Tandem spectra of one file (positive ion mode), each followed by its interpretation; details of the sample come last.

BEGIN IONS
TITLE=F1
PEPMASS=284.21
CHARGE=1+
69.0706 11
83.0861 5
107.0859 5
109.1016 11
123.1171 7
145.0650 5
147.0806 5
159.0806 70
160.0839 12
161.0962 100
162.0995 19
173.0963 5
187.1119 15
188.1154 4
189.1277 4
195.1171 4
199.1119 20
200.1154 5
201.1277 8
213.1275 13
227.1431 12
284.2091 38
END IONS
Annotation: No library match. No confident formula. By mass alone: 109.1016 C8H13+, 83.0861 C6H11+, 69.0706 C5H9+. It comes off at 5.6 min.

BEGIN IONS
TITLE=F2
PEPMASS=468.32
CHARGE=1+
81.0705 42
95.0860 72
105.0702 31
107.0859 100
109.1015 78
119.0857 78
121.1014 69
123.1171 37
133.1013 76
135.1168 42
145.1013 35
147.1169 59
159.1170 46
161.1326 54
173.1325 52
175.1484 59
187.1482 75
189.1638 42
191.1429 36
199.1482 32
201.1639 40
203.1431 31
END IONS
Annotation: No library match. No confident formula. By mass alone: 173.1325 C13H17+, 161.1326 C12H17+, 119.0857 C9H11+, 109.1015 C8H13+, 107.0859 C8H11+, 105.0702 C8H9+, 95.0860 C7H11+, 81.0705 C6H9+. It comes off at 5.3 min.

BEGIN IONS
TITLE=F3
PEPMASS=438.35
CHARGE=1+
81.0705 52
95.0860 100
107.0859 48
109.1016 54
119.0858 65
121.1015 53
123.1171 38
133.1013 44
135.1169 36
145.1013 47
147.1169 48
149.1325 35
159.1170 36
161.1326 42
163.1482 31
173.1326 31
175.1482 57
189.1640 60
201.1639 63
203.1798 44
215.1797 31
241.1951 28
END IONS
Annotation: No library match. No confident formula. By mass alone: 173.1326 C13H17+, 163.1482 C12H19+, 161.1326 C12H17+, 149.1325 C11H17+, 119.0858 C9H11+, 109.1016 C8H13+, 107.0859 C8H11+, 95.0860 C7H11+, 81.0705 C6H9+. It comes off at 5.5 min.

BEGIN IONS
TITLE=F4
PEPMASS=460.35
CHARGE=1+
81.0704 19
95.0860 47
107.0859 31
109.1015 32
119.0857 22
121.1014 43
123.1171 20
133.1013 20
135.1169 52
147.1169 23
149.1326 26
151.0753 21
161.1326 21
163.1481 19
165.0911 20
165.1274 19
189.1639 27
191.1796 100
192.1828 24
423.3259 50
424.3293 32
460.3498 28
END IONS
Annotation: C29H47O4+; most likely C29H46O4 as [M+H]+. No structure assigned. Likely class: Prenol lipids. The selected precursor is its M+1 isotope peak. Estimated probability 0.89. It comes off at 5.3 min.

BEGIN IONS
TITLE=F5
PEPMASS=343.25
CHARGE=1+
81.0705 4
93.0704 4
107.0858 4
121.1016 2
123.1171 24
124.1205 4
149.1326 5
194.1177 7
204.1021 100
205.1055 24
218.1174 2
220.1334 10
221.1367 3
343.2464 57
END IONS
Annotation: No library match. No confident formula. By mass alone: 149.1326 C11H17+. It comes off at 5.5 min.

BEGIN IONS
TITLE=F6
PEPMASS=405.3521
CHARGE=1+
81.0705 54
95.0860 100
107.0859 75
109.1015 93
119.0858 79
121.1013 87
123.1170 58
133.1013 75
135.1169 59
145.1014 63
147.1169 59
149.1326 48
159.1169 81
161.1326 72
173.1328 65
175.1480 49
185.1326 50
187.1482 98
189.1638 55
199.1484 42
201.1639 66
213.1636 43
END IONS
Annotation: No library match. No confident formula. By mass alone: 173.1328 C13H17+, 161.1326 C12H17+, 149.1326 C11H17+, 119.0858 C9H11+, 109.1015 C8H13+, 107.0859 C8H11+, 95.0860 C7H11+, 81.0705 C6H9+. It comes off at 5.3 min.

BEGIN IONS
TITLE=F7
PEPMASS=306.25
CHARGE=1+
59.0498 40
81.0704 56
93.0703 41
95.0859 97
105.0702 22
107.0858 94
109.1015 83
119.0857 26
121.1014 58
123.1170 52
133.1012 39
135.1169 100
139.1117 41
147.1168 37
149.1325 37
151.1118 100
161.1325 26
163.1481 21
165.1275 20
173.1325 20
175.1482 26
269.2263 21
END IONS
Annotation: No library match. No confident formula. By mass alone: 109.1015 C8H13+, 105.0702 C8H9+, 95.0859 C7H11+, 93.0703 C7H9+, 81.0704 C6H9+, 59.0498 C3H7O+. It comes off at 5.3 min.

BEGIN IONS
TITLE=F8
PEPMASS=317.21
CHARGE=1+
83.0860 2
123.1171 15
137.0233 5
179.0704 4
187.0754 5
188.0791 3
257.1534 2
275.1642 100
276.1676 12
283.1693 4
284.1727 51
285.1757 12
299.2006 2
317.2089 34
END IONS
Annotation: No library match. No confident formula. It comes off at 5.5 min.

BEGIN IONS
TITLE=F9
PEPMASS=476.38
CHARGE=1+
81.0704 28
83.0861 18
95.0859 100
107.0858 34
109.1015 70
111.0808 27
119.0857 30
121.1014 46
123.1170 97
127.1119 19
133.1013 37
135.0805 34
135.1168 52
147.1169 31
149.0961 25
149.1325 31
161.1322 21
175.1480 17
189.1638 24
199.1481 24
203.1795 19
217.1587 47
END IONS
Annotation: Tentative composition C30H51O4+. The selected precursor is its M+1 isotope peak. Estimated probability 0.90. It comes off at 5.3 min.

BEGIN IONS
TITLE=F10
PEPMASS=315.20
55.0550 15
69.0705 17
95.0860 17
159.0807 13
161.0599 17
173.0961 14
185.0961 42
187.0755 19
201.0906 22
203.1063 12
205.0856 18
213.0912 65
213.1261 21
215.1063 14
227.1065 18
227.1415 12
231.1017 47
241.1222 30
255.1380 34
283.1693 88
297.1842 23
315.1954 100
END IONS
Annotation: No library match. No confident formula. By mass alone: 95.0860 C7H11+, 69.0705 C5H9+, 55.0550 C4H7+. It comes off at 5.6 min.

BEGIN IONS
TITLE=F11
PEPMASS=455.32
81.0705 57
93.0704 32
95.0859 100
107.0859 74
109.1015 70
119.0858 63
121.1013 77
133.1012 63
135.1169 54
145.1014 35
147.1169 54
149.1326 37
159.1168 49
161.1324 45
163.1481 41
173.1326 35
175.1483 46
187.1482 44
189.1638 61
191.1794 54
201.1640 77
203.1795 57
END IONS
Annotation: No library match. No confident formula. By mass alone: 173.1326 C13H17+, 163.1481 C12H19+, 161.1324 C12H17+, 149.1326 C11H17+, 119.0858 C9H11+, 109.1015 C8H13+, 107.0859 C8H11+, 95.0859 C7H11+, 93.0704 C7H9+, 81.0705 C6H9+. It comes off at 5.5 min.

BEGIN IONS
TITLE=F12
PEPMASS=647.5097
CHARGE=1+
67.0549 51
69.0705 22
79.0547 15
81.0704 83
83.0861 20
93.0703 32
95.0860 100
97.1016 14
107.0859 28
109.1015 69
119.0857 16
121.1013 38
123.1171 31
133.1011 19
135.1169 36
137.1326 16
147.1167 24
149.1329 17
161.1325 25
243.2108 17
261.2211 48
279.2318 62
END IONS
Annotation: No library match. No confident formula. By mass alone: 161.1325 C12H17+, 149.1329 C11H17+, 137.1326 C10H17+, 119.0857 C9H11+, 109.1015 C8H13+, 107.0859 C8H11+, 97.1016 C7H13+, 95.0860 C7H11+, 93.0703 C7H9+, 83.0861 C6H11+, 81.0704 C6H9+, 79.0547 C6H7+, 69.0705 C5H9+, 67.0549 C5H7+. It comes off at 5.4 min.

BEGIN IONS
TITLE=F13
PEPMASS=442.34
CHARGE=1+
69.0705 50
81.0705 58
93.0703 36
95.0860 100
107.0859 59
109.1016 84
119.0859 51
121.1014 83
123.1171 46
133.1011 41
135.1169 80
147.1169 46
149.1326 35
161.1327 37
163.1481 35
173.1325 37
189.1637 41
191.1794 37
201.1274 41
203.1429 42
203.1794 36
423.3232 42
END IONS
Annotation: Ion formula C29H45O3+; adduct and structure open. The selected precursor is its M+1 isotope peak. Estimated probability 0.97. It comes off at 5.3 min.

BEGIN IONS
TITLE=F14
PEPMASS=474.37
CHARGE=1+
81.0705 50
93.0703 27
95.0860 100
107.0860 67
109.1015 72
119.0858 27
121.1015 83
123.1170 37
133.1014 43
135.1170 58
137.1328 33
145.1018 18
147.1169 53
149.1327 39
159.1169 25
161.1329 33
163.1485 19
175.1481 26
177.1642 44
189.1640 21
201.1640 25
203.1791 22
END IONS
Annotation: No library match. No confident formula. By mass alone: 163.1485 C12H19+, 161.1329 C12H17+, 149.1327 C11H17+, 137.1328 C10H17+, 119.0858 C9H11+, 109.1015 C8H13+, 107.0860 C8H11+, 95.0860 C7H11+, 93.0703 C7H9+, 81.0705 C6H9+. It comes off at 5.5 min.

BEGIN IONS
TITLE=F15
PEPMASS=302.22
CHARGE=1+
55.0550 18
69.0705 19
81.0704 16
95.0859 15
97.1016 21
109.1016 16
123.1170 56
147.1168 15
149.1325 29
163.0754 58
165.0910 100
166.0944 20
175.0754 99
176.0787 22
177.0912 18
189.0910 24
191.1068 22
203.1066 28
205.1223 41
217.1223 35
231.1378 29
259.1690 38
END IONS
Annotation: Tentative composition C20H29O2+. The selected precursor is its M+1 isotope peak. Estimated probability 0.88. It comes off at 5.5 min.

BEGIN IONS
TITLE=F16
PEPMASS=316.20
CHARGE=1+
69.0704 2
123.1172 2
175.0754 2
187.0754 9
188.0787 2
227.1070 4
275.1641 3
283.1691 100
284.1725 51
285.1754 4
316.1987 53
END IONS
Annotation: Ion formula C20H27O3+; adduct and structure open. The selected precursor is its M+1 isotope peak. Estimated probability 0.96. It comes off at 5.5 min.

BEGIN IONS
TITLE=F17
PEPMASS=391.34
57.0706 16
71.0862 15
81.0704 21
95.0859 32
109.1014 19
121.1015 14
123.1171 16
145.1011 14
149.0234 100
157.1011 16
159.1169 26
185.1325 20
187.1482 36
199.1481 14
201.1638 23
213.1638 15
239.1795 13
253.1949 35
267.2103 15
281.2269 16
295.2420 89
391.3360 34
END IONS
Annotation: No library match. No confident formula. By mass alone: 157.1011 C12H13+, 109.1014 C8H13+, 95.0859 C7H11+, 81.0704 C6H9+, 71.0862 C5H11+, 57.0706 C4H9+. It comes off at 5.5 min.

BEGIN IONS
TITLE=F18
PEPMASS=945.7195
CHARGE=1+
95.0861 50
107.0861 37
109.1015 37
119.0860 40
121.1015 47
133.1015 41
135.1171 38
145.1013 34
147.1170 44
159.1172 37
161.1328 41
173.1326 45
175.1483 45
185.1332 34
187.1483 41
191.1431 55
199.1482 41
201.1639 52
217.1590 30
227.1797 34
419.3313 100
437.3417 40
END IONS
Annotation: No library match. No confident formula. By mass alone: 173.1326 C13H17+, 161.1328 C12H17+, 119.0860 C9H11+, 109.1015 C8H13+, 107.0861 C8H11+, 95.0861 C7H11+. It comes off at 5.4 min.

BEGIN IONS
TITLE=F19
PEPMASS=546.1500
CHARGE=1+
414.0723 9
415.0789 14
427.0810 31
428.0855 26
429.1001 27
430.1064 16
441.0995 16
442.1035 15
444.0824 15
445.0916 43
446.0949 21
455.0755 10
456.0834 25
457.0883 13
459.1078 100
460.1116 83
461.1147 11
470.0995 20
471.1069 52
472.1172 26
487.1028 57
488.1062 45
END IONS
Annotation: C30H25O10+; most likely C30H24O10 as [M+H]+. No structure assigned. The selected precursor is its M+1 isotope peak. Estimated probability 0.73. It comes off at 5.5 min.

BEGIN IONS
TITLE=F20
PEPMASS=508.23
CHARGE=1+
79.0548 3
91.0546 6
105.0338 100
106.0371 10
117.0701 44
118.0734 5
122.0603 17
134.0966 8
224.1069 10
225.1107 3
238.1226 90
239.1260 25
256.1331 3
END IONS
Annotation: [M+H]+ of C32H30N2O4, probably Asperphenamate, O=C(NC(COC(=O)C(Cc1ccccc1)NC(=O)c1ccccc1)Cc1ccccc1)c1ccccc1. Likely class: Carboxylic acids and derivatives. The selected precursor is its M+1 isotope peak. Estimated probability 0.88. It comes off at 5.4 min.

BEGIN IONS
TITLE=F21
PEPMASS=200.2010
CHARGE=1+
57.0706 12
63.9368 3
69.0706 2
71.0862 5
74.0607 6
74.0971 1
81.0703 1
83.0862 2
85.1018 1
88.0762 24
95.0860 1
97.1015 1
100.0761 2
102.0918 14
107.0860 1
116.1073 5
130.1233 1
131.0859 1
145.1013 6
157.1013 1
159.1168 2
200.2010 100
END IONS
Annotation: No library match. No confident formula. By mass alone: 130.1233 C7H16NO+, 102.0918 C5H12NO+, 100.0761 C5H10NO+, 88.0762 C4H10NO+, 83.0862 C6H11+, 74.0607 C3H8NO+, 71.0862 C5H11+, 69.0706 C5H9+, 57.0706 C4H9+. It comes off at 5.4 min.

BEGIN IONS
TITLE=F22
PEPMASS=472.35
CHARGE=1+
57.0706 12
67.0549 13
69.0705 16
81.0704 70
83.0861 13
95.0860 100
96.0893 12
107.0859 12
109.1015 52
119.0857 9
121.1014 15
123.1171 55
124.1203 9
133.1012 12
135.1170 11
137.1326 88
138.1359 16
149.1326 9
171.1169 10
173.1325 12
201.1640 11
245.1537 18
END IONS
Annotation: Ion formula C30H47O4+; adduct and structure open. The selected precursor is its M+1 isotope peak. Estimated probability 0.98. It comes off at 5.3 min.

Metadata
Source: Euphorbiaceae
Instrument: Q-Exactive Plus
Preparation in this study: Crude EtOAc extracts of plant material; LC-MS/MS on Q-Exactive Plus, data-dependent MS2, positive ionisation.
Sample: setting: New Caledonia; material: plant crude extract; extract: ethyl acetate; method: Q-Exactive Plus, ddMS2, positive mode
Study: New Caledonian Euphorbiaceae part2
